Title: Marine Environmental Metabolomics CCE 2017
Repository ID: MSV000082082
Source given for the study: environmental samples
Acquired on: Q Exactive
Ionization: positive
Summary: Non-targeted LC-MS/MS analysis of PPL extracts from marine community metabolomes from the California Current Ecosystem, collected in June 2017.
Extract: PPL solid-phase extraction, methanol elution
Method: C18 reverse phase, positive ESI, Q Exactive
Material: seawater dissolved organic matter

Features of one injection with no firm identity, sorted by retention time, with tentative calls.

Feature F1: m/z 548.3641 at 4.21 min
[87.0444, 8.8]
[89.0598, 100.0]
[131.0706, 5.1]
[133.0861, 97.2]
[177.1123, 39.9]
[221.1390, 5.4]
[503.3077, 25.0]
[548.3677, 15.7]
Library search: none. No confident formula. Low-mass fragments fit 133.0861 C6H13O3+, 131.0706 C6H11O3+, 89.0598 C4H9O2+, 87.0444 C4H7O2+. Possible markers: 133.0861 (polyethylene glycol unit), 89.0598 (polyethylene glycol unit).

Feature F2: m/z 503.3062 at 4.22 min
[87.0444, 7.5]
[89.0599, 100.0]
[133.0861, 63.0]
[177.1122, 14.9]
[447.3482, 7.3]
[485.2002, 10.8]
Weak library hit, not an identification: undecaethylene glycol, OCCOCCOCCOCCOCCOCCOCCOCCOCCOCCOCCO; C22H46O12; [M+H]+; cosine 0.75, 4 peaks. No confident formula. Low-mass fragments fit 133.0861 C6H13O3+, 89.0599 C4H9O2+, 87.0444 C4H7O2+. Possible markers: 133.0861 (polyethylene glycol unit), 89.0599 (polyethylene glycol unit).

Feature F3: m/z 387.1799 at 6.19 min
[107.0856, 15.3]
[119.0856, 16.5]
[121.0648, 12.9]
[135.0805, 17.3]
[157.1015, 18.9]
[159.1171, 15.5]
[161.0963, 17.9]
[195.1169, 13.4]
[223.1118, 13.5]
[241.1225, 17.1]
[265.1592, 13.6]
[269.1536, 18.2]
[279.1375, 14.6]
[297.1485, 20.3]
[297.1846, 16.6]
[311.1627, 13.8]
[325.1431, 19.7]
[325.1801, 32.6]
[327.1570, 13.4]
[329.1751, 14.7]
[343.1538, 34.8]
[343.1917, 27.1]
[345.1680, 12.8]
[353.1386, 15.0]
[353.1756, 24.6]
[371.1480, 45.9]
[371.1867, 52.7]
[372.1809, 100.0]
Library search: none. No confident formula. Low-mass fragments fit 159.1171 C12H15+, 135.0805 C9H11O+, 121.0648 C8H9O+, 119.0856 C9H11+, 107.0856 C8H11+.

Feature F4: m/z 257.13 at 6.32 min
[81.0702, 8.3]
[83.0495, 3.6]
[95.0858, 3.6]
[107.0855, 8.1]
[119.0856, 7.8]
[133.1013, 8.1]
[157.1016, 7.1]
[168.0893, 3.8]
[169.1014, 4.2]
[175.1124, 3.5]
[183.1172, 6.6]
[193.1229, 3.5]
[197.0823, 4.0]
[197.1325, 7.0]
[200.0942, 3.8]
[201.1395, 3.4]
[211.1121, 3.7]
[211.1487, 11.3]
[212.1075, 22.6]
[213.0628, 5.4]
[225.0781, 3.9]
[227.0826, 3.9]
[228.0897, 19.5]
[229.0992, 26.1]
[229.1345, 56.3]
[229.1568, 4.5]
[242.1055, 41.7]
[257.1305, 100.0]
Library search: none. No confident formula. Low-mass fragments fit 169.1014 C13H13+, 133.1013 C10H13+, 119.0856 C9H11+, 107.0855 C8H11+, 95.0858 C7H11+, 83.0495 C5H7O+, 81.0702 C6H9+.

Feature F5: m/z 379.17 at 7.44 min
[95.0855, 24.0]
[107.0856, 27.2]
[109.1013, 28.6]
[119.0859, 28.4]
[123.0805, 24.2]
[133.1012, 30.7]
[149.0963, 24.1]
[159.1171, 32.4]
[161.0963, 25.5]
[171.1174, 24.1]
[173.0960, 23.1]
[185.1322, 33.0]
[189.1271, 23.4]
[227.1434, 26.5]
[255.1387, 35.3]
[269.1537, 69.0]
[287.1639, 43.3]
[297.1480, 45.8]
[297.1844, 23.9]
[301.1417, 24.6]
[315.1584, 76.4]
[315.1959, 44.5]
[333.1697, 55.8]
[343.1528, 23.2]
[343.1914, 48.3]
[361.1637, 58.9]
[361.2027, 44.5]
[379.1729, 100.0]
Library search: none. No confident formula. Low-mass fragments fit 171.1174 C13H15+, 159.1171 C12H15+, 149.0963 C10H13O+, 133.1012 C10H13+, 123.0805 C8H11O+, 119.0859 C9H11+, 109.1013 C8H13+, 107.0856 C8H11+, 95.0855 C7H11+.

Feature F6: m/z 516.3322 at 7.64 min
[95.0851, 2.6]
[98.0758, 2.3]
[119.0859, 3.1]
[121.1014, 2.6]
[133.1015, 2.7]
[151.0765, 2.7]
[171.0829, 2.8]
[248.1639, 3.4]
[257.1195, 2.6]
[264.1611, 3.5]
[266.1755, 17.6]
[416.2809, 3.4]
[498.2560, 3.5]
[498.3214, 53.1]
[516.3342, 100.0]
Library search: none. No confident formula. Low-mass fragments fit 133.1015 C10H13+, 119.0859 C9H11+.

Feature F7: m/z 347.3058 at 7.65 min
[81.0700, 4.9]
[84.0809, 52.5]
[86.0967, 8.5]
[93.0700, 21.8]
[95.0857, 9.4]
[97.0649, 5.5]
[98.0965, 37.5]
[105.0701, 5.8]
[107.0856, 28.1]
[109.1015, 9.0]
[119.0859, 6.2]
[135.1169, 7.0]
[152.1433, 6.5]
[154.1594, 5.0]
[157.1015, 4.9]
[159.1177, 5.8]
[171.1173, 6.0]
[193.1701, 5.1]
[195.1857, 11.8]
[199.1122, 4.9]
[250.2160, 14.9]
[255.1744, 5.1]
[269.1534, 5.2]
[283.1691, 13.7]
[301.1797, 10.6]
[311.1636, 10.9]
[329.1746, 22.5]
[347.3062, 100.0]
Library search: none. No confident formula. Low-mass fragments fit 154.1594 C10H20N+, 152.1433 C10H18N+, 135.1169 C10H15+, 119.0859 C9H11+, 109.1015 C8H13+, 107.0856 C8H11+, 105.0701 C8H9+, 98.0965 C6H12N+, 97.0649 C6H9O+, 95.0857 C7H11+, 93.0700 C7H9+, 86.0967 C5H12N+, 84.0809 C5H10N+, 81.0700 C6H9+. Possible markers: 86.0967 (leucine or isoleucine immonium), 84.0809 (lysine or pipecolate immonium).

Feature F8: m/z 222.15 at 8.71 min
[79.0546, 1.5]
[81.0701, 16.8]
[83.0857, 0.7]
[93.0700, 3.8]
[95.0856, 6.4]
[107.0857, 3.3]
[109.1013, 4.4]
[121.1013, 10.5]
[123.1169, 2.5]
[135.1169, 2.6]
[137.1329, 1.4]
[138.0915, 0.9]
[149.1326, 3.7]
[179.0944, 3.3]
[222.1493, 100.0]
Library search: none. No confident formula. Low-mass fragments fit 149.1326 C11H17+, 138.0915 C8H12NO+, 137.1329 C10H17+, 135.1169 C10H15+, 123.1169 C9H15+, 121.1013 C9H13+, 109.1013 C8H13+, 107.0857 C8H11+, 95.0856 C7H11+, 93.0700 C7H9+, 81.0701 C6H9+, 79.0546 C6H7+.

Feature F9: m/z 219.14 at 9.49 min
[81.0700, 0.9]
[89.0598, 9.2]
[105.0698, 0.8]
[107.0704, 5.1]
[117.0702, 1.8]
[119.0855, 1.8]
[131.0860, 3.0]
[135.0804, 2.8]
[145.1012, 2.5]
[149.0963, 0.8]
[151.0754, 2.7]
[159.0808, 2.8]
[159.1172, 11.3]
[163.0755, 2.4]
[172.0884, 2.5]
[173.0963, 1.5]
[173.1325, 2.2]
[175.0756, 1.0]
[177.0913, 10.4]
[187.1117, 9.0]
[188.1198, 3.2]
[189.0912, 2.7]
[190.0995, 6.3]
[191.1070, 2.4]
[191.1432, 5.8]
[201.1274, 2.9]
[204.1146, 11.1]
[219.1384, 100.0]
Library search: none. No confident formula. Low-mass fragments fit 173.1325 C13H17+, 159.1172 C12H15+, 149.0963 C10H13O+, 131.0860 C10H11+, 117.0702 C9H9+, 89.0598 C4H9O2+, 81.0700 C6H9+. Possible markers: 89.0598 (polyethylene glycol unit).

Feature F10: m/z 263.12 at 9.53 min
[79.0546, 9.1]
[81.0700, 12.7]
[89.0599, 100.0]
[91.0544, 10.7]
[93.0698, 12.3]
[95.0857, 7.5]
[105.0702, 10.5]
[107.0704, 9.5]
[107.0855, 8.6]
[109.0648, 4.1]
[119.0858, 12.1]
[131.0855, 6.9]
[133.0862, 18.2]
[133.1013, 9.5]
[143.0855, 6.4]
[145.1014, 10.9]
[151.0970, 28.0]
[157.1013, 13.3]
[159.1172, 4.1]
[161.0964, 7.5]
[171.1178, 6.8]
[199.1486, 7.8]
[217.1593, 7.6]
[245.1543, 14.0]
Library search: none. No confident formula. Low-mass fragments fit 151.0970 C6H15O4+, 143.0855 C11H11+, 133.1013 C10H13+, 133.0862 C6H13O3+, 131.0855 C10H11+, 119.0858 C9H11+, 107.0855 C8H11+, 107.0704 C4H11O3+, 105.0702 C8H9+, 95.0857 C7H11+, 93.0698 C7H9+, 91.0544 C7H7+, 89.0599 C4H9O2+, 81.0700 C6H9+, 79.0546 C6H7+. Possible markers: 133.0862 (polyethylene glycol unit), 89.0599 (polyethylene glycol unit).

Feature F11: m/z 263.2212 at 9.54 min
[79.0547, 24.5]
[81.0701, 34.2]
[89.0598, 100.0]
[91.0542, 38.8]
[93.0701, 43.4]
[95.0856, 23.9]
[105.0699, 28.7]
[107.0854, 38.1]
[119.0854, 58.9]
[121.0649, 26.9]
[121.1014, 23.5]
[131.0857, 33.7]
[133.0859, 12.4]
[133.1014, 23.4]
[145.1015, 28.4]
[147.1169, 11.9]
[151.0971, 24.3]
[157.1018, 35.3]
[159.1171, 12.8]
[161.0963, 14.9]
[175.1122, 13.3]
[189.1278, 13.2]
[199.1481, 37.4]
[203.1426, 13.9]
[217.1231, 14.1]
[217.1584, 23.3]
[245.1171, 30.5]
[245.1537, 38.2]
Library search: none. No confident formula. Low-mass fragments fit 151.0971 C6H15O4+, 133.0859 C6H13O3+, 89.0598 C4H9O2+. Possible markers: 89.0598 (polyethylene glycol unit).

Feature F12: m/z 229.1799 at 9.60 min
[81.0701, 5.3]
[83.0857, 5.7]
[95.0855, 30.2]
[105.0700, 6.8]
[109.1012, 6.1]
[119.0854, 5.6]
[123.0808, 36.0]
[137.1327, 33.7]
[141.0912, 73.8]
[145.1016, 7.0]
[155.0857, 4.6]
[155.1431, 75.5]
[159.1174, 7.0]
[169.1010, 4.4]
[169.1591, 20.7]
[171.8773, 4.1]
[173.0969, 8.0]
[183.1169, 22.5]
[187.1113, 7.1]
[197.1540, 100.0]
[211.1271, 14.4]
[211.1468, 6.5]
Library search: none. No confident formula. Low-mass fragments fit 169.1591 C11H21O+, 155.1431 C10H19O+, 141.0912 C8H13O2+, 137.1327 C10H17+, 109.1012 C8H13+, 95.0855 C7H11+, 83.0857 C6H11+, 81.0701 C6H9+.

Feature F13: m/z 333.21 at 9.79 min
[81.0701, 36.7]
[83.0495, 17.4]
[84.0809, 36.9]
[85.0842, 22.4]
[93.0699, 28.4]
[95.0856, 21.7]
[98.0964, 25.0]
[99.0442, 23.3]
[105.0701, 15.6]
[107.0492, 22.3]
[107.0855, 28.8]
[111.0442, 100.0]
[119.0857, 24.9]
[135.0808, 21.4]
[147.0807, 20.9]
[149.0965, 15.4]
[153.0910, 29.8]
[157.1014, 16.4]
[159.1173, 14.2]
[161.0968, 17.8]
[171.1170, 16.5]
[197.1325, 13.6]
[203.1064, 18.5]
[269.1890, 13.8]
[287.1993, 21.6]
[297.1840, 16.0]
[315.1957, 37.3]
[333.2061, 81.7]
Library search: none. No confident formula. Low-mass fragments fit 171.1170 C13H15+, 159.1173 C12H15+, 119.0857 C9H11+, 111.0442 C6H7O2+, 107.0855 C8H11+, 107.0492 C7H7O+, 105.0701 C8H9+, 99.0442 C5H7O2+, 98.0964 C6H12N+, 95.0856 C7H11+, 93.0699 C7H9+, 84.0809 C5H10N+, 83.0495 C5H7O+, 81.0701 C6H9+. Possible markers: 84.0809 (lysine or pipecolate immonium).

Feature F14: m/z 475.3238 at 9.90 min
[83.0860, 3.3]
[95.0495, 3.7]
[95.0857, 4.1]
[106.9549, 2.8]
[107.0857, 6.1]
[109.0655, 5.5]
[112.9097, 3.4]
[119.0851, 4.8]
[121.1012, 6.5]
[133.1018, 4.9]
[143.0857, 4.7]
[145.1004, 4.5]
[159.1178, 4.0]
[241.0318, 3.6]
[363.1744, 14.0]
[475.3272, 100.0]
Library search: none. No confident formula. Low-mass fragments fit 143.0857 C11H11+, 133.1018 C10H13+, 121.1012 C9H13+, 107.0857 C8H11+, 95.0857 C7H11+, 95.0495 C6H7O+, 83.0860 C6H11+.

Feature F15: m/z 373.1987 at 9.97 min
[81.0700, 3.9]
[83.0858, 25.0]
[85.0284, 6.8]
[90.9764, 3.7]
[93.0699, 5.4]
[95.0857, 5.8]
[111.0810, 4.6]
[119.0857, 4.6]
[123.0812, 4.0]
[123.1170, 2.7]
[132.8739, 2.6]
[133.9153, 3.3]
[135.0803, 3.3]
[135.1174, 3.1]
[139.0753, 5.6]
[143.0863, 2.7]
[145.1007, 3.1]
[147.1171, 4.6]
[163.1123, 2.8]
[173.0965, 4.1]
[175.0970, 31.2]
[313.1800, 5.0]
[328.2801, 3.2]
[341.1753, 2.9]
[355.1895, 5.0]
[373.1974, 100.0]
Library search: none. No confident formula. Low-mass fragments fit 163.1123 C11H15O+, 147.1171 C11H15+, 135.1174 C10H15+, 135.0803 C9H11O+, 123.1170 C9H15+, 119.0857 C9H11+, 111.0810 C7H11O+, 95.0857 C7H11+, 93.0699 C7H9+, 85.0284 C4H5O2+, 83.0858 C6H11+, 81.0700 C6H9+.

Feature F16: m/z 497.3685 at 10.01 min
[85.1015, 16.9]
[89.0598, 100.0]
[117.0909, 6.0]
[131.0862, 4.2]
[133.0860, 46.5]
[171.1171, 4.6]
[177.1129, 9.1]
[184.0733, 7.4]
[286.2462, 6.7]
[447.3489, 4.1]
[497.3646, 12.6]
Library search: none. No confident formula. Low-mass fragments fit 133.0860 C6H13O3+, 117.0909 C6H13O2+, 89.0598 C4H9O2+, 85.1015 C6H13+. Possible markers: 133.0860 (polyethylene glycol unit), 89.0598 (polyethylene glycol unit).

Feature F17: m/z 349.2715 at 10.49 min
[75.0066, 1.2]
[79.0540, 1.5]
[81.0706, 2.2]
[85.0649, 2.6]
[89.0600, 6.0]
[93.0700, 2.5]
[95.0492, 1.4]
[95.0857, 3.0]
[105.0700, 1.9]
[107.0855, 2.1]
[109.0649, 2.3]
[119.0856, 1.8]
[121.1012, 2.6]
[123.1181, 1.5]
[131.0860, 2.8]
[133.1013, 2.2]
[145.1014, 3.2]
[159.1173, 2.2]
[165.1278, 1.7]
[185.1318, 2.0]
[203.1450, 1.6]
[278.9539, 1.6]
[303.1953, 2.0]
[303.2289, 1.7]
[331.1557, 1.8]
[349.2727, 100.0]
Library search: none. No confident formula. Low-mass fragments fit 133.1013 C10H13+, 131.0860 C10H11+, 121.1012 C9H13+, 119.0856 C9H11+, 109.0649 C7H9O+, 107.0855 C8H11+, 105.0700 C8H9+, 95.0857 C7H11+, 95.0492 C6H7O+, 93.0700 C7H9+, 89.0600 C4H9O2+, 85.0649 C5H9O+, 79.0540 C6H7+. Possible markers: 89.0600 (polyethylene glycol unit).

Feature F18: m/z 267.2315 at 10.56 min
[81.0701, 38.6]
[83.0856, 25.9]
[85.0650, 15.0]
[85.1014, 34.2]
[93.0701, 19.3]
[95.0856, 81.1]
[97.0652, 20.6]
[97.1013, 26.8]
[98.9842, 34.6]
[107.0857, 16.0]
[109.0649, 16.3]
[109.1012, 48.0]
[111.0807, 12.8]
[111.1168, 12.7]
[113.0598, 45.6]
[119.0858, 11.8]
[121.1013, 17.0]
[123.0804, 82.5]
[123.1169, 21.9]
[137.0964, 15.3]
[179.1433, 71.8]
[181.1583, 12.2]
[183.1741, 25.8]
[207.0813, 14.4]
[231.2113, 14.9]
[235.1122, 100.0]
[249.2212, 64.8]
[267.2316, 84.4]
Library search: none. No confident formula. Low-mass fragments fit 137.0964 C9H13O+, 123.1169 C9H15+, 123.0804 C8H11O+, 121.1013 C9H13+, 113.0598 C6H9O2+, 111.1168 C8H15+, 111.0807 C7H11O+, 109.1012 C8H13+, 109.0649 C7H9O+, 107.0857 C8H11+, 97.1013 C7H13+, 97.0652 C6H9O+, 95.0856 C7H11+, 93.0701 C7H9+, 85.1014 C6H13+, 85.0650 C5H9O+, 83.0856 C6H11+, 81.0701 C6H9+.

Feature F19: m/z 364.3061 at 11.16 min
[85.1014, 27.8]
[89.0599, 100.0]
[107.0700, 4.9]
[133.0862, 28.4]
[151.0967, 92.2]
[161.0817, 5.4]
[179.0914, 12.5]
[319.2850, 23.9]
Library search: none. No confident formula. Low-mass fragments fit 151.0967 C6H15O4+, 133.0862 C6H13O3+, 89.0599 C4H9O2+, 85.1014 C6H13+. Possible markers: 133.0862 (polyethylene glycol unit), 89.0599 (polyethylene glycol unit).
